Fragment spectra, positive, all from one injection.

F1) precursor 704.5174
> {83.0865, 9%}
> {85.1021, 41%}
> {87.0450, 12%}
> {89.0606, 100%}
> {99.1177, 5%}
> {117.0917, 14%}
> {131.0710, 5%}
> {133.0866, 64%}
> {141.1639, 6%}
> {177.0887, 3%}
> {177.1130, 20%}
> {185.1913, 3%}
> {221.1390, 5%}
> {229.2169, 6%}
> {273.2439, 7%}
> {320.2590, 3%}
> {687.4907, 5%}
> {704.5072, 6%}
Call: Tentatively CCCCCCCCCCOCCOCCOCCOCCOCCOCCOCCOCCOCCOCCOCCOCCO or a related isomer (C34H70O13, [M+NH4]+). Class: Organooxygen compounds. Observed at 7.1 min.
Fragment ions: m/z 687.4907 C34H71O13+ loss of NH3 | m/z 273.2439 C16H33O3+ | m/z 229.2169 C14H29O2+ | m/z 221.1390 C10H21O5+ | m/z 177.1130 C8H17O4+ | m/z 141.1639 C10H21+ | m/z 133.0866 C6H13O3+ | m/z 131.0710 C6H11O3+ | m/z 117.0917 C6H13O2+ | m/z 99.1177 C7H15+ | m/z 89.0606 C4H9O2+ | m/z 87.0450 C4H7O2+ | m/z 85.1021 C6H13+ | m/z 83.0865 C6H11+
Chance of each structure for C34H70O13 [M+NH4]+: 54% CCCCCCCCCCOCCOCCOCCOCCOCCOCCOCCOCCOCCOCCOCCOCCO | 46% other

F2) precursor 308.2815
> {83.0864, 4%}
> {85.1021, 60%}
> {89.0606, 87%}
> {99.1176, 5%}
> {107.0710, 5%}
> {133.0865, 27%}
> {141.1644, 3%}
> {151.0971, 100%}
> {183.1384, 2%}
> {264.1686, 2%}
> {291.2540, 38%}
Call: Tentatively 2-[2-(2-decoxyethoxy)ethoxy]ethanol, CCCCCCCCCCOCCOCCOCCO or a related isomer (C16H34O4, [M+NH4]+). Class: Organooxygen compounds. Observed at 7.1 min.
Fragment ions: m/z 291.2540 C16H35O4+ loss of NH3 | m/z 151.0971 C6H15O4+ loss of C10H23N | m/z 107.0710 C4H11O3+ | m/z 99.1176 C7H15+ | m/z 85.1021 C6H13+
Chance of each structure for C16H34O4 [M+NH4]+: 56% 2-[2-(2-decoxyethoxy)ethoxy]ethanol, CCCCCCCCCCOCCOCCOCCO | 11% 2-[2-[2-(8-methylnonoxy)ethoxy]ethoxy]ethanol, CC(C)CCCCCCCOCCOCCOCCO | 33% other

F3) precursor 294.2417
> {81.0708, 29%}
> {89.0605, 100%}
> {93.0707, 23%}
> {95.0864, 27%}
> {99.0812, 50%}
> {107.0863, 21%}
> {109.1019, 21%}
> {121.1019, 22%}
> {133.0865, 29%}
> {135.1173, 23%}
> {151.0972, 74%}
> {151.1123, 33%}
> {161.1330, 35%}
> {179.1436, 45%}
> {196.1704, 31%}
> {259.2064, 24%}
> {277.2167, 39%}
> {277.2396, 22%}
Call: Tentative composition C18H32NO2+. Observed at 7.0 min.
Fragment ions: m/z 277.2167 C18H29O2+ loss of NH3 | m/z 259.2064 C18H27O+ loss of H2O + NH3 | m/z 196.1704 C12H22NO+ loss of C6H10O | m/z 179.1436 C12H19O+ loss of C6H13NO | m/z 161.1330 C12H17+ loss of C6H15NO2 | m/z 151.1123 C10H15O+ loss of C8H17NO | m/z 135.1173 C10H15+ loss of C8H17NO2 | m/z 121.1019 C9H13+ loss of C9H19NO2 | m/z 109.1019 C8H13+ loss of C10H19NO2 | m/z 107.0863 C8H11+ loss of C10H21NO2 | m/z 99.0812 C6H11O+ loss of C12H21NO | m/z 95.0864 C7H11+ loss of C11H21NO2 | m/z 93.0707 C7H9+ | m/z 81.0708 C6H9+

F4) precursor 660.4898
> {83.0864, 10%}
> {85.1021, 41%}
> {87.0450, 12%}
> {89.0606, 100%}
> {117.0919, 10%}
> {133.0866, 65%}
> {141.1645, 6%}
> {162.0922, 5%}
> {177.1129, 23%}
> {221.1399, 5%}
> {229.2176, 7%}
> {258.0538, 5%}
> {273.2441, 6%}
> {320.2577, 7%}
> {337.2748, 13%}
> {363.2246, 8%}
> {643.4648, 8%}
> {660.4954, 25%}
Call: Tentatively CCCCCCCCCCOCCOCCOCCOCCOCCOCCOCCOCCOCCOCCOCCO or a related isomer (C32H66O12, [M+NH4]+). Class: Organooxygen compounds. Observed at 7.1 min.
Fragment ions: m/z 660.4954 precursor | m/z 643.4648 C32H67O12+ loss of NH3 | m/z 337.2748 C21H37O3+ | m/z 273.2441 C16H33O3+ | m/z 229.2176 C14H29O2+ | m/z 221.1399 C10H21O5+ | m/z 177.1129 C8H17O4+ | m/z 162.0922 C10H12NO+ | m/z 141.1645 C10H21+ | m/z 133.0866 C6H13O3+ | m/z 117.0919 C6H13O2+ | m/z 89.0606 C4H9O2+ | m/z 87.0450 C4H7O2+ | m/z 85.1021 C6H13+ | m/z 83.0864 C6H11+
Chance of each structure for C32H66O12 [M+NH4]+: 57% CCCCCCCCCCOCCOCCOCCOCCOCCOCCOCCOCCOCCOCCOCCO | 43% other

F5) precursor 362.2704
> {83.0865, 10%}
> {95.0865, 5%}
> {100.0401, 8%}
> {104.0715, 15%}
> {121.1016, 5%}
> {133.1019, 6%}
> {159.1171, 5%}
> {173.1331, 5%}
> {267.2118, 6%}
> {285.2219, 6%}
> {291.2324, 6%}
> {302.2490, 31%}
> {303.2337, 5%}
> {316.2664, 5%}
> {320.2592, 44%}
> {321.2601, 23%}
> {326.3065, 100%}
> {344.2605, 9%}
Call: Losses from the precursor: C2H2O to 320.2592, C2H4O2 to 302.2490. Fragments with one fitting formula: 133.1019 C10H13+, 121.1016 C9H13+, 104.0715 C4H10NO2+, 100.0401 C4H6NO2+, 95.0865 C7H11+, 83.0865 C6H11+. No confident formula. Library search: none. Observed at 7.1 min.

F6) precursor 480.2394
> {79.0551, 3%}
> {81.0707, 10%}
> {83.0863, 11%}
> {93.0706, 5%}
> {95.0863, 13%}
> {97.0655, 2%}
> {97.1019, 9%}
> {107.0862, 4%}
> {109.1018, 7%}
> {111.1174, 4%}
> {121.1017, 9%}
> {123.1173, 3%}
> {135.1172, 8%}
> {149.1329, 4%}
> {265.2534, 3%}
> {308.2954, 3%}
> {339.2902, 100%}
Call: Fragments with one fitting formula: 135.1172 C10H15+, 121.1017 C9H13+, 109.1018 C8H13+, 97.1019 C7H13+, 95.0863 C7H11+, 83.0863 C6H11+, 81.0707 C6H9+. No confident formula. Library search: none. Observed at 7.1 min.

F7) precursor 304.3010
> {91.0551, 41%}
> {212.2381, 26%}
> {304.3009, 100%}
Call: [M]+ of C21H38N: Benzododecinium, CCCCCCCCCCCC[N+](C)(C)Cc1ccccc1, or an isomer much like it. Class: Benzene and substituted derivatives. Observed at 7.1 min.
Fragment ions: m/z 304.3009 precursor | m/z 212.2381 C14H30N+ loss of C7H8 | m/z 91.0551 C7H7+
Chance of each structure for C21H38N [M]+: 97% Benzododecinium, CCCCCCCCCCCC[N+](C)(C)Cc1ccccc1 | 3% other

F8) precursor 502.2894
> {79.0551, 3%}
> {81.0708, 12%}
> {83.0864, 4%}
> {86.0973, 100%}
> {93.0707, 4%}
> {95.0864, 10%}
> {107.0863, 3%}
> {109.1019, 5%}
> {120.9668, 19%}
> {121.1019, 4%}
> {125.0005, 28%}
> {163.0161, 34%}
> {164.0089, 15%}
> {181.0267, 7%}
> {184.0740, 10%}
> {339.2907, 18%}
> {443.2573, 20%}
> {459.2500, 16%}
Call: Probably LPC 15:1, C23H46NO7P, as [M+Na]+. Observed at 7.2 min.
Fragment ions: m/z 459.2500 C21H41NaO7P+ loss of C2H5N | m/z 339.2907 C21H39O3+ loss of C2H7NNaO4P | m/z 164.0089 C2H8NNaO4P+ | m/z 109.1019 C8H13+ | m/z 95.0864 C7H11+ | m/z 86.0973 C5H12N+ | m/z 81.0708 C6H9+

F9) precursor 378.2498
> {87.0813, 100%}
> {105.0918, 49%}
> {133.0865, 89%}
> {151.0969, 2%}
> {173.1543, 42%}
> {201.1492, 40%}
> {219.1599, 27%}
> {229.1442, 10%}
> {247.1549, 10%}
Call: Tentatively Stagonosporaic acid B, CCC(C)C(O)C(=O)OC(C(=O)OC(C(=O)O)C(C)CC)C(C)CC or a related isomer (C18H32O7, [M+NH4]+). Class: Peptidomimetics. Observed at 7.0 min.
Fragment ions: m/z 247.1549 C12H23O5+ loss of C6H13NO2 | m/z 229.1442 C12H21O4+ loss of C6H15NO3 | m/z 219.1599 C11H23O4+ loss of C7H13NO3 | m/z 201.1492 C11H21O3+ loss of C7H15NO4 | m/z 173.1543 C10H21O2+ | m/z 133.0865 C6H13O3+ | m/z 105.0918 C5H13O2+ | m/z 87.0813 C5H11O+
Chance of each structure for C18H32O7 [M+NH4]+: 36% Stagonosporaic acid B, CCC(C)C(O)C(=O)OC(C(=O)OC(C(=O)O)C(C)CC)C(C)CC | 6% CCC(C)C(OC(=O)C(OC(C(=O)O)C(C)CC)C(C)CC)C(=O)O | 58% other

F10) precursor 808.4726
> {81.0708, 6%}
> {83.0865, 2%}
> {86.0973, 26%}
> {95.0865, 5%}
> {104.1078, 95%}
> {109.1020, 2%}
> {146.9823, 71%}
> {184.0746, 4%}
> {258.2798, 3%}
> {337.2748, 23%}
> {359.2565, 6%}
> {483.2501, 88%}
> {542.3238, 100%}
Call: Fragments with one fitting formula: 104.1078 C5H14NO+, 86.0973 C5H12N+, 81.0708 C6H9+. Commonly read as 104.1078 (choline), though other structures fit. No confident formula. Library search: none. Observed at 7.0 min.

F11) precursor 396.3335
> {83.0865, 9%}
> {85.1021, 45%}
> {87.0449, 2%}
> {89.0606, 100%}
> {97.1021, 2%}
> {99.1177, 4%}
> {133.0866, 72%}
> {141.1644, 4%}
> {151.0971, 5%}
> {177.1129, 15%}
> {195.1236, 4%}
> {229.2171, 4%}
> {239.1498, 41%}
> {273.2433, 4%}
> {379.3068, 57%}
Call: Tentatively 2-[2-[2-[2-(2-decoxyethoxy)ethoxy]ethoxy]ethoxy]ethanol, CCCCCCCCCCOCCOCCOCCOCCOCCO or a related isomer (C20H42O6, [M+NH4]+). Class: Organooxygen compounds. Observed at 7.1 min.
Fragment ions: m/z 379.3068 C20H43O6+ loss of NH3 | m/z 239.1498 C10H23O6+ loss of C10H23N | m/z 195.1236 C8H19O5+ | m/z 177.1129 C8H17O4+ | m/z 151.0971 C6H15O4+ | m/z 141.1644 C10H21+ | m/z 133.0866 C6H13O3+ | m/z 99.1177 C7H15+ | m/z 89.0606 C4H9O2+ | m/z 85.1021 C6H13+ | m/z 83.0865 C6H11+
Chance of each structure for C20H42O6 [M+NH4]+: 51% 2-[2-[2-[2-(2-decoxyethoxy)ethoxy]ethoxy]ethoxy]ethanol, CCCCCCCCCCOCCOCCOCCOCCOCCO | 6% CCCCC(C)CCCCOCCOCCOCCOCCOCCO | 5% CCCCCCC(C)CCOCCOCCOCCOCCOCCO | 4% CC(C)CCCCCCCOCCOCCOCCOCCOCCO | 4% CCCCCC(C)CCCOCCOCCOCCOCCOCCO | 30% other

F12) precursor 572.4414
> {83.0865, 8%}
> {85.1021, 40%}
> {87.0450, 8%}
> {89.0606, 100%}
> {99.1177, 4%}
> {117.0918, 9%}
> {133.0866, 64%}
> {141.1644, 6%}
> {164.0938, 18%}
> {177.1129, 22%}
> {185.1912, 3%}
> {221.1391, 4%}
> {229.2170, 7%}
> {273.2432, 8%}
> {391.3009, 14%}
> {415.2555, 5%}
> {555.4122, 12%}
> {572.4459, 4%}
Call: Tentatively CCCCCCCCCCOCCOCCOCCOCCOCCOCCOCCOCCOCCO or a related isomer (C28H58O10, [M+NH4]+). Class: Organooxygen compounds. Observed at 7.1 min.
Fragment ions: m/z 572.4459 precursor | m/z 555.4122 C28H59O10+ loss of NH3 | m/z 415.2555 C18H39O10+ loss of C10H23N | m/z 273.2432 C16H33O3+ | m/z 229.2170 C14H29O2+ | m/z 221.1391 C10H21O5+ | m/z 177.1129 C8H17O4+ | m/z 141.1644 C10H21+ | m/z 133.0866 C6H13O3+ | m/z 117.0918 C6H13O2+ | m/z 89.0606 C4H9O2+ | m/z 87.0450 C4H7O2+ | m/z 85.1021 C6H13+ | m/z 83.0865 C6H11+
Chance of each structure for C28H58O10 [M+NH4]+: 55% CCCCCCCCCCOCCOCCOCCOCCOCCOCCOCCOCCOCCO | 3% CC(C)CCCCCCCOCCOCCOCCOCCOCCOCCOCCOCCOCCO | 42% other

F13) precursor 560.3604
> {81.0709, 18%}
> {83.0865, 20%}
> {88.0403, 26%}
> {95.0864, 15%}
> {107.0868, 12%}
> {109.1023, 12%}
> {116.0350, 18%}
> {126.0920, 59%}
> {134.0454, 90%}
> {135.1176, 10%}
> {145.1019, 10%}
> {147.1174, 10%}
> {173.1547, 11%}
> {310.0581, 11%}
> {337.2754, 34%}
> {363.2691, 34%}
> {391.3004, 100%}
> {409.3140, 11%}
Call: Likely formula C32H49NO7 ([M+H]+, ion C32H50NO7+). Observed at 7.2 min.
Fragment ions: m/z 409.3140 C28H41O2+ loss of C4H9NO5 | m/z 391.3004 C28H39O+ loss of C4H11NO6 | m/z 363.2691 C26H35O+ loss of C6H15NO6 | m/z 337.2754 C21H37O3+ | m/z 173.1547 C10H21O2+ | m/z 147.1174 C11H15+ | m/z 145.1019 C11H13+ | m/z 135.1176 C10H15+ | m/z 134.0454 C4H8NO4+ | m/z 126.0920 C7H12NO+ | m/z 116.0350 C4H6NO3+ | m/z 109.1023 C8H13+ | m/z 107.0868 C8H11+ | m/z 95.0864 C7H11+ | m/z 88.0403 C3H6NO2+ | m/z 83.0865 C6H11+ | m/z 81.0709 C6H9+

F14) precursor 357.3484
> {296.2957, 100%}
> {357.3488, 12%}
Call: Tentatively 3-(hexadecanoylamino)-N,N-dimethylpropan-1-amine oxide, CCCCCCCCCCCCCCCC(=O)NCCC[N+](C)(C)[O-] or a related isomer (C21H44N2O2, [M+H]+). Class: Fatty Acyls. Observed at 7.2 min.
Fragment ions: m/z 357.3488 precursor | m/z 296.2957 C19H38NO+ loss of C2H7NO
Chance of each structure for C21H44N2O2 [M+H]+: 51% 3-(hexadecanoylamino)-N,N-dimethylpropan-1-amine oxide, CCCCCCCCCCCCCCCC(=O)NCCC[N+](C)(C)[O-] | 49% other

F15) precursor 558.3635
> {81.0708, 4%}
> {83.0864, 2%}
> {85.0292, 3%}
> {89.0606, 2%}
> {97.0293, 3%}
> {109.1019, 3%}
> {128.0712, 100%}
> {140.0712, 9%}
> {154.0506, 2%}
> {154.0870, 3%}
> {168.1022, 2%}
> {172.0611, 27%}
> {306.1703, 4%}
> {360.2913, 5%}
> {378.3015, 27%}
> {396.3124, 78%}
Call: Tentatively Epicoccamide, CC(CCCCCCCCCCCCCCOC1OC(CO)C(O)C(O)C1O)C(O)=C1C(=O)C(C)N(C)C1=O or a related isomer (C29H51NO9, [M+H]+). Class: Fatty Acyls. Observed at 7.2 min.
Fragment ions: m/z 396.3124 C23H42NO4+ loss of C6H10O5 | m/z 378.3015 C23H40NO3+ loss of C6H12O6 | m/z 360.2913 C23H38NO2+ loss of C6H14O7 | m/z 172.0611 C7H10NO4+ | m/z 140.0712 C7H10NO2+ | m/z 128.0712 C6H10NO2+
Chance of each structure for C29H51NO9 [M+H]+: 60% Epicoccamide, CC(CCCCCCCCCCCCCCOC1OC(CO)C(O)C(O)C1O)C(O)=C1C(=O)C(C)N(C)C1=O | 40% other

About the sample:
Listed for the study as a whole: Epicoccum, Bacillus
Acquired on: Q Exactive
Preparation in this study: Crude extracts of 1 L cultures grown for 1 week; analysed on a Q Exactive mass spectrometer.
Material: crude extract of culture
Time: 1 week
Setting: light
Project: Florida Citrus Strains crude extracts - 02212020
